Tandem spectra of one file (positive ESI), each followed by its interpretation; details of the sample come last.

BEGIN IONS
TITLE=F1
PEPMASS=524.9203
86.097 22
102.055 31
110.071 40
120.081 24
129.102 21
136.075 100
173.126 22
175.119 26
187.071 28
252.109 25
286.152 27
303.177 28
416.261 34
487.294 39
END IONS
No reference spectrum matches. No confident formula. By mass alone: 120.081 C8H10N+, 102.055 C4H8NO2+, 86.097 C5H12N+. Commonly read as 120.081 (phenylalanine immonium), 86.097 (leucine or isoleucine immonium), though other structures fit. It comes off at 3.7 min.

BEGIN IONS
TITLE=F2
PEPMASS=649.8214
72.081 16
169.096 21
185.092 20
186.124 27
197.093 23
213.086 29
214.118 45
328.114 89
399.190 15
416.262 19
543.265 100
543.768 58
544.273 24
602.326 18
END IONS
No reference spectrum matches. No confident formula. By mass alone: 72.081 C4H10N+. It comes off at 3.9 min.

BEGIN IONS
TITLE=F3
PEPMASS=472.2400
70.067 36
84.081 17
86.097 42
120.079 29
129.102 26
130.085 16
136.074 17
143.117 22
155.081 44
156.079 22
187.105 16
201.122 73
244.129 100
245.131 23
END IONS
C20H34N5O8+; most likely C20H33N5O8 as [M+H]+. No structure assigned. Likely class: Polypeptides. A better scan would help confirm this. (p = 0.86). It comes off at 3.7 min.
Peak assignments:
  84.081 C5H10N+
  86.097 C5H12N+
  129.102 C6H13N2O+
  130.085 C6H12NO2+
  136.074 C8H10NO+
  143.117 C7H15N2O+
  155.081 C7H11N2O2+
  201.122 C9H17N2O3+
  244.129 C10H18N3O4+

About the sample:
Organism or sample type: Rattus norvegicus
MS platform: impact
Method: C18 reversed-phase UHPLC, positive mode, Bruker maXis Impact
Material: cecal content
Tags: GNPS, Metabolomics
